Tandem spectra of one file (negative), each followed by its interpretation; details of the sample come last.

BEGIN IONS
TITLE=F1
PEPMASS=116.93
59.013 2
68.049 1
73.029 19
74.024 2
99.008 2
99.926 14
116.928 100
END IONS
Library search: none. No confident formula. RT 8.3 min. CE 30.

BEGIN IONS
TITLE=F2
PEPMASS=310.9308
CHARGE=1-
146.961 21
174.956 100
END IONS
Reads as inorganic or metal-containing ion. This scan alone may not settle the call. RT 8.3 min. CE 30.

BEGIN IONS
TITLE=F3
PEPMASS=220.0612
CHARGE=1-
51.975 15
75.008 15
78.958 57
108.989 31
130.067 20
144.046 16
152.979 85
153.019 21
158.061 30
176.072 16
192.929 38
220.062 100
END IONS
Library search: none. No confident formula. By mass alone: 75.008 C2H3O3-. RT 8.3 min. CE 30.

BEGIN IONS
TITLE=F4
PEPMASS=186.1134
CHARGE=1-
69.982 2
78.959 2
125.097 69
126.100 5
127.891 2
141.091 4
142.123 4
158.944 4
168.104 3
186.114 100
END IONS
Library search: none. No confident formula. By mass alone: 142.123 C8H16NO-, 141.091 C8H13O2-, 125.097 C8H13O-. RT 8.3 min. CE 30.

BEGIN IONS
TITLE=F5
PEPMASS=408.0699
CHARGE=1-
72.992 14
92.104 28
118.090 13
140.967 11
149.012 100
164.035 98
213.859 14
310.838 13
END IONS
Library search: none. No confident formula. RT 8.4 min. CE 30.

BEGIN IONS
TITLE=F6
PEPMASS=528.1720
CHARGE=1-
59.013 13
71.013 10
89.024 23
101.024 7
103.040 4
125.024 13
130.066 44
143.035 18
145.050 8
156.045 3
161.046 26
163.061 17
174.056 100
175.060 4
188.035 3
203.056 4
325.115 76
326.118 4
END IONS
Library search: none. No confident formula. By mass alone: 163.061 C6H11O5-, 161.046 C6H9O5-, 145.050 C6H9O4-, 143.035 C6H7O4-, 130.066 C9H8N-, 125.024 C6H5O3-, 101.024 C4H5O3-, 89.024 C3H5O3-. RT 8.4 min. CE 30.

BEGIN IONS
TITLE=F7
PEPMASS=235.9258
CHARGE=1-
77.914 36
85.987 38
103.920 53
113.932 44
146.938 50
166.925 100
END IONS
Reads as inorganic or metal-containing ion. RT 8.4 min. CE 30.

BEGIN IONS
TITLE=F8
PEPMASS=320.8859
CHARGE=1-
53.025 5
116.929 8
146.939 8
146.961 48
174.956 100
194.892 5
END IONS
Reads as inorganic or metal-containing ion. RT 8.4 min. CE 30.

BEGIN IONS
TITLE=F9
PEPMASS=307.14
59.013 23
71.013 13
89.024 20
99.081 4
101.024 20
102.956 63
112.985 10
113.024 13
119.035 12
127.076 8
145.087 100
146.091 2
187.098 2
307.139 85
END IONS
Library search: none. No confident formula. By mass alone: 145.087 C7H13O3-, 127.076 C7H11O2-, 119.035 C4H7O4-, 113.024 C5H5O3-, 101.024 C4H5O3-, 89.024 C3H5O3-. RT 8.4 min. CE 30.

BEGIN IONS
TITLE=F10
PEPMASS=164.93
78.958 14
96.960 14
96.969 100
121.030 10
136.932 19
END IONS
Reads as inorganic or metal-containing ion. RT 8.4 min. CE 30.

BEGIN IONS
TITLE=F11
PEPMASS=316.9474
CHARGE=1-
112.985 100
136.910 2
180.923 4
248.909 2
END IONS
Reads as inorganic or metal-containing ion. RT 8.4 min. CE 30.

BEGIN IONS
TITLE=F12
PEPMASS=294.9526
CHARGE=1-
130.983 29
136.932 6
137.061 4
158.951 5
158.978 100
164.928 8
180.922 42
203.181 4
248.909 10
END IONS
Reads as inorganic or metal-containing ion. RT 8.4 min. CE 30.

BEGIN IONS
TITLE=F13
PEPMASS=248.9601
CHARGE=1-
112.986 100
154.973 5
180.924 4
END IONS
Reads as inorganic or metal-containing ion. RT 8.4 min. CE 30.

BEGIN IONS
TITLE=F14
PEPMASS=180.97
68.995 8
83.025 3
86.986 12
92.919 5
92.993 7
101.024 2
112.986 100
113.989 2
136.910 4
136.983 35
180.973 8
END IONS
Reads as inorganic or metal-containing ion. RT 8.4 min. CE 30.

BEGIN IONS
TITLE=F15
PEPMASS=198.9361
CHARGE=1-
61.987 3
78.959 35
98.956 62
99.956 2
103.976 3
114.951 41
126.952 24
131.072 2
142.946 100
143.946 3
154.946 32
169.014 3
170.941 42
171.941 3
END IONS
Reads as inorganic or metal-containing ion. RT 8.5 min. CE 30.

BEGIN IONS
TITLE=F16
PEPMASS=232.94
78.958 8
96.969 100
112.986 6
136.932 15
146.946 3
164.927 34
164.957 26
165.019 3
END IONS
Reads as inorganic or metal-containing ion. RT 8.5 min. CE 30.

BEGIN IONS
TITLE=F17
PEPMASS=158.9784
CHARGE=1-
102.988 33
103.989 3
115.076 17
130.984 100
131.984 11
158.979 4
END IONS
Reads as magnesium adduct ion (MgC3H3O6-). RT 8.5 min. CE 30.

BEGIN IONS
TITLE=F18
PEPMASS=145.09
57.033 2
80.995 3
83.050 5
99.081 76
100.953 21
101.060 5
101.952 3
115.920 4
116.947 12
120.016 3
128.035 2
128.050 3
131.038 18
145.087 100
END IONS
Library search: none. No confident formula. RT 8.5 min. CE 30.

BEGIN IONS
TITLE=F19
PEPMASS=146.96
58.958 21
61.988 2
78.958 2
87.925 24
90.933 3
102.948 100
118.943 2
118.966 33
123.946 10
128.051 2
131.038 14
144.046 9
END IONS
Reads as inorganic or metal-containing ion. The spectrum may be mixed. RT 8.5 min. CE 30.

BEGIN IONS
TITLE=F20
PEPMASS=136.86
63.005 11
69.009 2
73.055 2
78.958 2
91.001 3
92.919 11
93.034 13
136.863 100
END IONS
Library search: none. No confident formula. RT 8.6 min. CE 30.

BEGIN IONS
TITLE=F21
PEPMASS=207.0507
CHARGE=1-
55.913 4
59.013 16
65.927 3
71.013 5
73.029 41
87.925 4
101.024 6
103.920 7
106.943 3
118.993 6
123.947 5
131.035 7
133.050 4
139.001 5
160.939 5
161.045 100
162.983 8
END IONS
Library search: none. No confident formula. By mass alone: 161.045 C6H9O5-, 131.035 C5H7O4-, 101.024 C4H5O3-. RT 8.6 min. CE 30.

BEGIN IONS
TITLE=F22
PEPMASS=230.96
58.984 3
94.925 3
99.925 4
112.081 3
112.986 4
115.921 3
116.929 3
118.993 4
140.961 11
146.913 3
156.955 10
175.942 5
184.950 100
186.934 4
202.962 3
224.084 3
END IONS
Reads as inorganic or metal-containing ion. RT 8.6 min. CE 30.

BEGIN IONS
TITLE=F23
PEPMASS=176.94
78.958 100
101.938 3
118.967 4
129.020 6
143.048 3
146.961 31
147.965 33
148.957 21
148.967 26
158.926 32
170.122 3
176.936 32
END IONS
Reads as inorganic or metal-containing ion. RT 8.6 min. CE 30.

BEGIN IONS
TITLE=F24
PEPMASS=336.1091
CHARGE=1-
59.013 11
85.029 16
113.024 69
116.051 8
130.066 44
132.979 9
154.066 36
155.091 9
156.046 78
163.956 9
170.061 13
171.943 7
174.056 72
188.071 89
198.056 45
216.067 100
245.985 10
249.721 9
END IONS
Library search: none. No confident formula. By mass alone: 154.066 C11H8N-, 130.066 C9H8N-, 116.051 C8H6N-, 113.024 C5H5O3-. RT 8.6 min. CE 30.

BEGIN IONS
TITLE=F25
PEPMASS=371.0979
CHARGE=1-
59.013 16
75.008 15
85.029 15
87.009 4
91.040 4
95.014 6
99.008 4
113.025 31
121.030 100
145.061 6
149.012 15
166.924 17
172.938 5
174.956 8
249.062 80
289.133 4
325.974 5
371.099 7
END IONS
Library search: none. No confident formula. By mass alone: 145.061 C5H9N2O3-, 113.025 C5H5O3-, 95.014 C5H3O2-, 85.029 C4H5O2-. RT 8.6 min. CE 30.

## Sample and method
Organism: Zea mays
Instrument: Thermo Q Exactive Orbitrap
Preparation in this study: Reversed phase LC on ACE Excel 2 C18-PFP column (100 x 2.1 mm, 2 um), Thermo Q Exactive Orbitrap, positive and negative mode.
Sample: material: Maize kernel; treatment: control temperature (normal day / normal night); method: negative mode; time: 16 days after pollination; chromatography: Reversed phase; ACE Excel 2 C18-PFP (100 x 2.1mm, 2um)
Title: 2014 Biotron Experiment Metabolites
